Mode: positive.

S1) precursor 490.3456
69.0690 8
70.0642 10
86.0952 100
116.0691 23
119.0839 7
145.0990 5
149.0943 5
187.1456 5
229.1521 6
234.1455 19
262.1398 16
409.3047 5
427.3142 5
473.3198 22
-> Precursor loses NH3 to 473.3198. Low-mass fragments fit 86.0952 C5H12N+, 70.0642 C4H8N+, 69.0690 C5H9+. No formula scored well. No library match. Elutes at 5.8 min.

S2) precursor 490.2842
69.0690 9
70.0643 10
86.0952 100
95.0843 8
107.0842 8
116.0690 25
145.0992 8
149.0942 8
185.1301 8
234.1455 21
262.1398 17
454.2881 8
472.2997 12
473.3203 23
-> Low-mass fragments fit 86.0952 C5H12N+, 70.0643 C4H8N+, 69.0690 C5H9+. No formula scored well. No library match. Elutes at 5.8 min.

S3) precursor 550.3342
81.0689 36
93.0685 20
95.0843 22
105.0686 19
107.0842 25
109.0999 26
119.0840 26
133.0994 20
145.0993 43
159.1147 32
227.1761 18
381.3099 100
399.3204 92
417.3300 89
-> Best ion formula, uncertain: C27H50NO8S+. What was isolated is the M+2 isotope of that ion. Elutes at 5.8 min.

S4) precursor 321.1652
55.0537 18 C4H7+
93.0687 17 C7H9+
95.0843 14 C7H11+
107.0840 14
109.0997 23
137.0578 23
151.0734 19
165.0526 17
167.0680 100
191.0677 18 C6H11N2O5+
205.0831 71 C7H13N2O5+
275.1600 37 C12H23N2O5+ (loss of CH2O2)
285.1446 31 C13H21N2O5+ (loss of 2 H2O)
303.1545 65 C13H23N2O6+ (loss of H2O)
-> Best ion formula, uncertain: C13H25N2O7+. This spectrum alone may not be enough to confirm it. (p = 0.62). Elutes at 5.8 min.

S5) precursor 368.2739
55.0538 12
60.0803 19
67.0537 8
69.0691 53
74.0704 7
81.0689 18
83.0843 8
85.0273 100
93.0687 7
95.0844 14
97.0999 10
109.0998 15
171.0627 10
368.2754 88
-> Low-mass fragments fit 97.0999 C7H13+, 83.0843 C6H11+, 74.0704 C2H8N3+, 69.0691 C5H9+, 60.0803 C3H10N+, 55.0538 C4H7+. No formula scored well. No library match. Elutes at 5.9 min.

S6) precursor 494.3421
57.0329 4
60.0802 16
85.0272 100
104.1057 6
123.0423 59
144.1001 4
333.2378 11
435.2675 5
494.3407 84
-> Low-mass fragments fit 104.1057 C5H14NO+, 60.0802 C3H10N+. No formula scored well. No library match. Elutes at 5.9 min.

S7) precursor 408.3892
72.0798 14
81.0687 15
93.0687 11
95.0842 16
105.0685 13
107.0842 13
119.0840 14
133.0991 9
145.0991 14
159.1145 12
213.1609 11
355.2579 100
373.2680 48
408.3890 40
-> Low-mass fragments fit 72.0798 C4H10N+. No formula scored well. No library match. Elutes at 5.9 min.

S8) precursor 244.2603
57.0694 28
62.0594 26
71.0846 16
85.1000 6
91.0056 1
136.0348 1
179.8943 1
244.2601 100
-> Low-mass fragments fit 85.1000 C6H13+. No formula scored well. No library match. Elutes at 6.0 min.

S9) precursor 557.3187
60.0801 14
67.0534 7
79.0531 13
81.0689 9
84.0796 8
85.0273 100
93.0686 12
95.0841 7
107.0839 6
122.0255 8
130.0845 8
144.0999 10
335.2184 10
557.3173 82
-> Low-mass fragments fit 84.0796 C5H10N+, 60.0801 C3H10N+. No formula scored well. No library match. Elutes at 6.0 min.

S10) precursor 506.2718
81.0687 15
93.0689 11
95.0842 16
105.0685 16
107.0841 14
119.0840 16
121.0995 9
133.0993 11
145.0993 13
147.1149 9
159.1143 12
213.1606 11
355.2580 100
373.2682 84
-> Candidate ion formulas, none certain: C25H41NNaO8+ 0.09. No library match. Elutes at 6.0 min.

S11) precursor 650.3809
93.0686 12 C7H9+
95.0845 17 C7H11+
119.0839 14
121.0996 12
131.0836 13
145.0992 13
149.0938 42
175.1457 12 C8H19N2O2+
185.1293 11 C9H17N2O2+
217.1554 12 C10H21N2O3+
393.3105 19 C23H41N2O3+
411.3209 21 C23H43N2O4+
439.3155 20 C24H43N2O5+
457.3246 100
-> Best ion formula, uncertain: C37H52N3O7+. (p = 0.61). Elutes at 6.0 min.

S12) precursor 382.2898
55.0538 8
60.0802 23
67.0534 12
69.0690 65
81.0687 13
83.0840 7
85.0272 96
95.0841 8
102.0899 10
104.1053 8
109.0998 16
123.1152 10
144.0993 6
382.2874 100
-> Low-mass fragments fit 69.0690 C5H9+, 60.0802 C3H10N+, 55.0538 C4H7+. No formula scored well. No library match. Elutes at 6.1 min.

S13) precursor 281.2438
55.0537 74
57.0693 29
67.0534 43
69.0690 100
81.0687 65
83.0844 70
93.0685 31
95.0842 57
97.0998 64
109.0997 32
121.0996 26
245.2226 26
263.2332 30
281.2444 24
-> Precursor loses H2O to 263.2332, 2 H2O to 245.2226. Low-mass fragments fit 97.0998 C7H13+, 69.0690 C5H9+, 57.0693 C4H9+, 55.0537 C4H7+. No formula scored well. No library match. Elutes at 6.1 min.

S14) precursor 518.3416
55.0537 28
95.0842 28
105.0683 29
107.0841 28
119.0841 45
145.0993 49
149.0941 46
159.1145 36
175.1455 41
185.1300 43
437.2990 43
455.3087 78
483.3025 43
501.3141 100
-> Precursor loses NH3 to 501.3141, H2O + NH3 to 483.3025. Low-mass fragments fit 55.0537 C4H7+. No formula scored well. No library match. Elutes at 6.1 min.

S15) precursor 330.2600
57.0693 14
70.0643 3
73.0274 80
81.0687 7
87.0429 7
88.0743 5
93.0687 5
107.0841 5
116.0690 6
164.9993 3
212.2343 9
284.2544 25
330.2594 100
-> Precursor loses CH2O2 to 284.2544. Low-mass fragments fit 87.0429 C4H7O2+, 73.0274 C3H5O2+, 57.0693 C4H9+. No formula scored well. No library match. Elutes at 6.2 min.

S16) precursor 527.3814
67.0535 9 C5H7+
75.0253 100
79.0531 10
81.0688 13
92.0518 18
95.0843 11
107.0841 12
109.0997 10
133.0997 10
337.2476 18
428.2911 85
446.3025 48
464.3116 21
482.3241 36 C28H45NNaO4+ (loss of C2H7N)
-> Best ion formula, uncertain: C30H52N2NaO4+. (p = 0.77). Elutes at 6.2 min.

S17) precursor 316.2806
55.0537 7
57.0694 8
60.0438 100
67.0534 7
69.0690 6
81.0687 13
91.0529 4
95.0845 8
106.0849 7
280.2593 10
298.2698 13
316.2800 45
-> Precursor loses H2O to 298.2698, 2 H2O to 280.2593. Low-mass fragments fit 69.0690 C5H9+, 60.0438 C2H6NO+, 57.0694 C4H9+, 55.0537 C4H7+. No formula scored well. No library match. Elutes at 6.2 min.

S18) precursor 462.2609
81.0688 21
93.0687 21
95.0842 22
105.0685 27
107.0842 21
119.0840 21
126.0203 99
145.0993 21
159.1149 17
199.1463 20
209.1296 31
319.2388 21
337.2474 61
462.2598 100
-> Best ion formula, uncertain: C24H41KNO5+. Another ion of the same compound would help confirm this. Elutes at 6.2 min.

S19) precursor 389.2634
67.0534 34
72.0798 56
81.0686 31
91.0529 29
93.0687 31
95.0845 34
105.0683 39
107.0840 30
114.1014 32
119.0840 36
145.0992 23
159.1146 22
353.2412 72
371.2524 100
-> Precursor loses H2O to 371.2524, 2 H2O to 353.2412. Low-mass fragments fit 114.1014 C5H12N3+, 72.0798 C4H10N+. No formula scored well. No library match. Elutes at 6.2 min.

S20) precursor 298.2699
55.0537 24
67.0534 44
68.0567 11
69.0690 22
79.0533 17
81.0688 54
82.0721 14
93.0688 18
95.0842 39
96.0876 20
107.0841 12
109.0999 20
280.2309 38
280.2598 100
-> Precursor loses H2O to 280.2598. Low-mass fragments fit 69.0690 C5H9+, 55.0537 C4H7+. No formula scored well. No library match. Elutes at 6.3 min.

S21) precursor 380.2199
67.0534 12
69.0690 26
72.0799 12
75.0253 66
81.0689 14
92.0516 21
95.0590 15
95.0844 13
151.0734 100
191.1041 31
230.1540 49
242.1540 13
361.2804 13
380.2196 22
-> Low-mass fragments fit 72.0799 C4H10N+, 69.0690 C5H9+. No formula scored well. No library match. Elutes at 6.3 min.

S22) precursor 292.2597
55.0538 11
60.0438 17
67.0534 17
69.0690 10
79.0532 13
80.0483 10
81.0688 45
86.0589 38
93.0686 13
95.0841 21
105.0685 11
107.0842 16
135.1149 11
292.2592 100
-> Low-mass fragments fit 86.0589 C4H8NO+, 69.0690 C5H9+, 60.0438 C2H6NO+, 55.0538 C4H7+. No formula scored well. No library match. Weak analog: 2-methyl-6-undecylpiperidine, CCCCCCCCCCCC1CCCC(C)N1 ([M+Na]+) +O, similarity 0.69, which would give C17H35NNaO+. Elutes at 6.3 min.

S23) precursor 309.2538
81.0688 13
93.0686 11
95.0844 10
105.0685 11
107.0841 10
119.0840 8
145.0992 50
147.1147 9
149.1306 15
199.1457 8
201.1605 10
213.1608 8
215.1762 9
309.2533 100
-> No formula scored well. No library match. Elutes at 6.4 min.

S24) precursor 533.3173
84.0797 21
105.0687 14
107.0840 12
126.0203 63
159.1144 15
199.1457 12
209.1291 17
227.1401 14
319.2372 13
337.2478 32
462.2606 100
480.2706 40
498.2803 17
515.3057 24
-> Precursor loses H2O to 515.3057, H2O + NH3 to 498.2803. Low-mass fragments fit 84.0797 C5H10N+. No formula scored well. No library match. Elutes at 6.4 min.

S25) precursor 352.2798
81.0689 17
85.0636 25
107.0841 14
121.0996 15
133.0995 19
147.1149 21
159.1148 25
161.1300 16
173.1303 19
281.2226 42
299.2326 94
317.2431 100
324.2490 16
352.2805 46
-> Precursor loses C2H4 to 324.2490, H2O + NH3 to 317.2431. No formula scored well. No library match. Elutes at 6.5 min.

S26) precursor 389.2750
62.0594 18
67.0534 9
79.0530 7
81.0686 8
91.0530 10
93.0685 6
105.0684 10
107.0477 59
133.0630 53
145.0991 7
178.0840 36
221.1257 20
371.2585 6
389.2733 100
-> Low-mass fragments fit 62.0594 C2H8NO+. No formula scored well. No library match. Elutes at 6.5 min.

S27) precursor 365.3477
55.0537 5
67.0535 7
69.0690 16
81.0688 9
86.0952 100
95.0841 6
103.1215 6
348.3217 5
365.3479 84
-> Low-mass fragments fit 86.0952 C5H12N+, 69.0690 C5H9+. No formula scored well. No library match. Elutes at 6.6 min.

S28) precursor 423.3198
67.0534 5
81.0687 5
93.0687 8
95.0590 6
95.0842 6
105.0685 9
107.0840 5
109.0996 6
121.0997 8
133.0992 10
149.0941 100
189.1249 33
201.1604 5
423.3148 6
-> Best ion formula, uncertain: C24H43N2O4+. A better scan would help confirm this. Much of the strong signal is not assigned to this ion. Elutes at 6.6 min.

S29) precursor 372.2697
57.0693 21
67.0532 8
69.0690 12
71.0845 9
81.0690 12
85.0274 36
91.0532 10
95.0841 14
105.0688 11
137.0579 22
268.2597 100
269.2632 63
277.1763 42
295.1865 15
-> Low-mass fragments fit 71.0845 C5H11+, 69.0690 C5H9+, 57.0693 C4H9+. No formula scored well. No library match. Elutes at 6.7 min.

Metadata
Sample origin: Mus musculus
Acquired on: Q Exactive
Study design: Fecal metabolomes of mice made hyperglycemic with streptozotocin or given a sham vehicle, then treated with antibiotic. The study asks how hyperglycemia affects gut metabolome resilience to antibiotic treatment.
Material: feces
Method: Q Exactive
Strain: C57BL/6J
Study: Hyperglycemic Gut Antibiotic Resilience
